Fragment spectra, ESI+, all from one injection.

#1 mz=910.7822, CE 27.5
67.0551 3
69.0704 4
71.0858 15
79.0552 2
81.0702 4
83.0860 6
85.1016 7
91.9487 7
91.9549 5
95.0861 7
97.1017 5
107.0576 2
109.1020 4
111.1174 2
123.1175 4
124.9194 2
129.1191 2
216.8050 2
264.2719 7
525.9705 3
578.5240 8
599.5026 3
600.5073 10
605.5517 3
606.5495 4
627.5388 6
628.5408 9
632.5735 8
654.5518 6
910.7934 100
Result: Small ions: 123.1175 C9H15+, 111.1174 C8H15+, 109.1020 C8H13+, 97.1017 C7H13+, 95.0861 C7H11+, 85.1016 C6H13+, 83.0860 C6H11+, 81.0702 C6H9+, 79.0552 C6H7+, 71.0858 C5H11+, 69.0704 C5H9+, 67.0551 C5H7+. Formula: undetermined. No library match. The spectrum may be mixed. It comes off at 21.3 min.

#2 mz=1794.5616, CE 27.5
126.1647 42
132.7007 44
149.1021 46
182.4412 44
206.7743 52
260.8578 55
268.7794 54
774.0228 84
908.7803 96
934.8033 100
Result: Ion formula probably C116H209O12+. Another ion of the same compound would help confirm this. Much of the strong signal is not assigned to this ion. It comes off at 21.2 min.

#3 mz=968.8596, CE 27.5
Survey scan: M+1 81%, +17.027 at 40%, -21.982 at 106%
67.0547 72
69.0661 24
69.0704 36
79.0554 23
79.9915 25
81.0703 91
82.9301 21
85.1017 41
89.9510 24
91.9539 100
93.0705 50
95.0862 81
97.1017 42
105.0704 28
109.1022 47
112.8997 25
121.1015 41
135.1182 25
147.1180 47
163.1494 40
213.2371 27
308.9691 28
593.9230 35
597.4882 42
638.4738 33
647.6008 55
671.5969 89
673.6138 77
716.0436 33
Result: Ion formula probably C62H114NO6+. Likely class: Glycerolipids. It comes off at 21.5 min.
Peak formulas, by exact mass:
- 67.0547 C5H7+
- 69.0704 C5H9+
- 79.0554 C6H7+
- 81.0703 C6H9+
- 85.1017 C6H13+
- 93.0705 C7H9+
- 95.0862 C7H11+
- 97.1017 C7H13+
- 105.0704 C8H9+
- 109.1022 C8H13+
- 121.1015 C9H13+
- 135.1182 C10H15+
- 147.1180 C11H15+
- 163.1494 C12H19+
- 597.4882 C39H65O4+
- 647.6008 C42H79O4+
- 671.5969 C44H79O4+
- 673.6138 C44H81O4+

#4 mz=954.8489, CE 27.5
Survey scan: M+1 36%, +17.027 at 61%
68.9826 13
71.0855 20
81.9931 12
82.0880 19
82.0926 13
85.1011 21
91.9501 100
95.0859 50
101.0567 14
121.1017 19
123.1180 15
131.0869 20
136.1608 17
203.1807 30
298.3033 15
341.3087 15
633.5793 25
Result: Composition C61H112NO6+; not identified further. It comes off at 21.5 min.
Peak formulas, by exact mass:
- 71.0855 C5H11+
- 85.1011 C6H13+
- 95.0859 C7H11+
- 121.1017 C9H13+
- 123.1180 C9H15+
- 131.0869 C10H11+
- 203.1807 C15H23+
- 633.5793 C41H77O4+

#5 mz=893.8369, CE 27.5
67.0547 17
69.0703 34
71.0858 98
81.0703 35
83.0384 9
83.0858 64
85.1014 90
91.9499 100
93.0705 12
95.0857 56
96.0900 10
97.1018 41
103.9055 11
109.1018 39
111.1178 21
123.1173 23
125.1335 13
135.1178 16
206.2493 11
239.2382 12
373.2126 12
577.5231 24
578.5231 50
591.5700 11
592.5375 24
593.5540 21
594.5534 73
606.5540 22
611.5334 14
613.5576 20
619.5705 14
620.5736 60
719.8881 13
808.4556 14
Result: Small ions: 135.1178 C10H15+, 125.1335 C9H17+, 123.1173 C9H15+, 111.1178 C8H15+, 109.1018 C8H13+, 97.1018 C7H13+, 95.0857 C7H11+, 93.0705 C7H9+, 85.1014 C6H13+, 83.0858 C6H11+, 81.0703 C6H9+, 71.0858 C5H11+, 69.0703 C5H9+, 67.0547 C5H7+. Formula: undetermined. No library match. The spectrum may be mixed. It comes off at 21.7 min.

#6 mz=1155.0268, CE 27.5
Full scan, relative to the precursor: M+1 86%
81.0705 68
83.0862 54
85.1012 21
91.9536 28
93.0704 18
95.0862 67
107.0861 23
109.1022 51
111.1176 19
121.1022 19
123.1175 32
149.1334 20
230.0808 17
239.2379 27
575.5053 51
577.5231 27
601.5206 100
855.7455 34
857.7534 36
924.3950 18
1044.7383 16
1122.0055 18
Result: Ion formula probably C73H136NO8+. It comes off at 21.8 min.
Peak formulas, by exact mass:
- 81.0705 C6H9+
- 83.0862 C6H11+
- 85.1012 C6H13+
- 93.0704 C7H9+
- 95.0862 C7H11+
- 107.0861 C8H11+
- 109.1022 C8H13+
- 111.1176 C8H15+
- 121.1022 C9H13+
- 123.1175 C9H15+
- 149.1334 C11H17+
- 230.0808 C13H12NO3+
- 239.2379 C16H31O+
- 855.7455 C55H99O6+

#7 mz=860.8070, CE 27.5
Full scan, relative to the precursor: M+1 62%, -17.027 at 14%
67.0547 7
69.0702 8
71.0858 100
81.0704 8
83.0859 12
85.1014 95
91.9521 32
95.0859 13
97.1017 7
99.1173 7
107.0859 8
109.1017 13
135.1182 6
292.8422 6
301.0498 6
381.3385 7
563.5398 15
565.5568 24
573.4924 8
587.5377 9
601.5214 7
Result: Ion formula probably C55H106NO5+. Another ion of the same compound would help confirm this. It comes off at 21.4 min.
Peak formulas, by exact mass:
- 67.0547 C5H7+
- 69.0702 C5H9+
- 71.0858 C5H11+
- 81.0704 C6H9+
- 83.0859 C6H11+
- 85.1014 C6H13+
- 95.0859 C7H11+
- 97.1017 C7H13+
- 99.1173 C7H15+
- 107.0859 C8H11+
- 109.1017 C8H13+
- 135.1182 C10H15+
- 381.3385 C24H45O3+
- 563.5398 C37H71O3+
- 565.5568 C37H73O3+
- 587.5377 C39H71O3+

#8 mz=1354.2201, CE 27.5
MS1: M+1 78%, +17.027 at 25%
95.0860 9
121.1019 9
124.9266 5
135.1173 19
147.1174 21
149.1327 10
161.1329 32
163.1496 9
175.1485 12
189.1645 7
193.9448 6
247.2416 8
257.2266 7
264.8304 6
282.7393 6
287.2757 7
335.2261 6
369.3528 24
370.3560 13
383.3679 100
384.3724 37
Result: Small ions: 163.1496 C12H19+, 161.1329 C12H17+, 149.1327 C11H17+, 147.1174 C11H15+, 135.1173 C10H15+, 121.1019 C9H13+, 95.0860 C7H11+. Formula: undetermined. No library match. It comes off at 21.5 min.

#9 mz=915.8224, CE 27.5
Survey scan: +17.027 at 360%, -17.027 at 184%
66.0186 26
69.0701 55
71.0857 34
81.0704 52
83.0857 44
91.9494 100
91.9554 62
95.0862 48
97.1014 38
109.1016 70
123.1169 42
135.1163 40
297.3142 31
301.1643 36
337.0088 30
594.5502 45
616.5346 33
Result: Composition C58H108NO6+; not identified further. What was isolated is the M+1 isotope of that ion. It comes off at 21.3 min.

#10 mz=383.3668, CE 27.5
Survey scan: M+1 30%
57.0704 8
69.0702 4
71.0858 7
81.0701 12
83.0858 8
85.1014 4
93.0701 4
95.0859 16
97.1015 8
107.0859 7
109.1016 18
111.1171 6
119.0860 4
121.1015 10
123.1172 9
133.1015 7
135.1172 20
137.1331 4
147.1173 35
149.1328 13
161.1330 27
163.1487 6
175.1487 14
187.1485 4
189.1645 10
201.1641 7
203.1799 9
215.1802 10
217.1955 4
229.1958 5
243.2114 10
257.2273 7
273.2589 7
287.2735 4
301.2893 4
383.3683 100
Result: Composition C28H47+; not identified further. Likely class: Steroids and steroid derivatives. It comes off at 21.4 min.
Peak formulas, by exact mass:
- 57.0704 C4H9+
- 69.0702 C5H9+
- 71.0858 C5H11+
- 81.0701 C6H9+
- 83.0858 C6H11+
- 85.1014 C6H13+
- 93.0701 C7H9+
- 95.0859 C7H11+
- 97.1015 C7H13+
- 107.0859 C8H11+
- 109.1016 C8H13+
- 111.1171 C8H15+
- 119.0860 C9H11+
- 121.1015 C9H13+
- 123.1172 C9H15+
- 133.1015 C10H13+
- 135.1172 C10H15+
- 137.1331 C10H17+
- 147.1173 C11H15+
- 149.1328 C11H17+
- 161.1330 C12H17+
- 163.1487 C12H19+
- 175.1487 C13H19+
- 187.1485 C14H19+
- 189.1645 C14H21+
- 201.1641 C15H21+
- 203.1799 C15H23+
- 215.1802 C16H23+
- 217.1955 C16H25+
- 229.1958 C17H25+
- 243.2114 C18H27+
- 257.2273 C19H29+
- 273.2589 C20H33+
- 287.2735 C21H35+ loss of C7H12
- 301.2893 C22H37+ loss of C6H10
- 383.3683 C28H47+ (precursor)
Chance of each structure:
- Campesterol, CC(C)C(C)CCC(C)C1CCC2C3CC=C4CC(O)CCC4(C)C3CCC12C as [M+H-H2O]+: 0.30
- 6alpha-hydroxycampestanol, CC(C)C(C)CCC(C)C1CCC2C3CC(O)C4CC(O)CCC4(C)C3CCC12C as [M+H-2H2O]+: 0.04
- none of these: 0.66

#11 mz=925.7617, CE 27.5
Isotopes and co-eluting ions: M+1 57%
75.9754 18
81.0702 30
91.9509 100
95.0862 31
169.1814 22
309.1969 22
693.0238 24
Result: Composition C57H106KO6+; not identified further. Another ion of the same compound would help confirm this. Much of the strong signal is not assigned to this ion. It comes off at 21.4 min.

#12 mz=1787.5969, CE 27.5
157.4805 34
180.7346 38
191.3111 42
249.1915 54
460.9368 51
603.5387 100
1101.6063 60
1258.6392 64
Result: Composition C114H212NO12+; not identified further. Another ion of the same compound would help confirm this. Much of the strong signal is not assigned to this ion. It comes off at 21.2 min.

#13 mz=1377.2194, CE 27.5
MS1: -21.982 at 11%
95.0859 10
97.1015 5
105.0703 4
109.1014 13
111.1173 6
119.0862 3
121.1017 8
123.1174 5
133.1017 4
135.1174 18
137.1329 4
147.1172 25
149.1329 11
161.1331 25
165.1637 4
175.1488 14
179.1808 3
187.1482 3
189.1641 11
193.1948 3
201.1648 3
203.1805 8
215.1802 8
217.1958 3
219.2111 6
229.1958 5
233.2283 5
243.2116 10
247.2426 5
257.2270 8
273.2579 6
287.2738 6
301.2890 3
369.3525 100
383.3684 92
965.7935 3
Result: Small ions: 161.1331 C12H17+, 149.1329 C11H17+, 147.1172 C11H15+, 135.1174 C10H15+, 121.1017 C9H13+, 111.1173 C8H15+, 109.1014 C8H13+, 97.1015 C7H13+, 95.0859 C7H11+. Formula: undetermined. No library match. It comes off at 21.4 min.

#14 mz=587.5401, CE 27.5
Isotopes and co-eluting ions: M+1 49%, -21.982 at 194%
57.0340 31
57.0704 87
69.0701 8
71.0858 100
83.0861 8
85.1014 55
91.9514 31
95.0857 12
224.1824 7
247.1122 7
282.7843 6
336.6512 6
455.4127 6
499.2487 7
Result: Small ions: 95.0857 C7H11+, 85.1014 C6H13+, 83.0861 C6H11+, 71.0858 C5H11+, 69.0701 C5H9+, 57.0704 C4H9+, 57.0340 C3H5O+. Formula: undetermined. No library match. It comes off at 21.4 min.

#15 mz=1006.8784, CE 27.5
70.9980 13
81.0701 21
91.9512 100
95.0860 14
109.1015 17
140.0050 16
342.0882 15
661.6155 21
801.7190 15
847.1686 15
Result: Ion formula probably C65H116NO6+. Much of the strong signal is not assigned to this ion. It comes off at 21.5 min.

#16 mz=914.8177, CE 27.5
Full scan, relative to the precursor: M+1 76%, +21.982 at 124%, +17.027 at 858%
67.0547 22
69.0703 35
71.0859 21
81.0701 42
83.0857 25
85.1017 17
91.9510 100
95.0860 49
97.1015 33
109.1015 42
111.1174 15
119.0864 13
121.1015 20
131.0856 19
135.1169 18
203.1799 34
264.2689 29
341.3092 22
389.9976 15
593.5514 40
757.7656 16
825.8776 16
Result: Composition C58H108NO6+; not identified further. It comes off at 21.3 min.
Peak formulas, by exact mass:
- 67.0547 C5H7+
- 69.0703 C5H9+
- 71.0859 C5H11+
- 81.0701 C6H9+
- 83.0857 C6H11+
- 85.1017 C6H13+
- 95.0860 C7H11+
- 97.1015 C7H13+
- 109.1015 C8H13+
- 111.1174 C8H15+
- 119.0864 C9H11+
- 121.1015 C9H13+
- 131.0856 C10H11+
- 135.1169 C10H15+
- 203.1799 C15H23+
- 264.2689 C18H34N+
- 593.5514 C38H73O4+
- 757.7656 C55H97+

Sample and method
Organism: Mus musculus
Acquired on: Thermo Q Exactive Orbitrap
Run details: medium: control diet; treatment: dimethyl fumarate; material: blood plasma; chromatography: Reversed phase; Thermo Acclaim C30 (150 x 2.1mm,3um); sample source: Plasma; diet: ctrl
Data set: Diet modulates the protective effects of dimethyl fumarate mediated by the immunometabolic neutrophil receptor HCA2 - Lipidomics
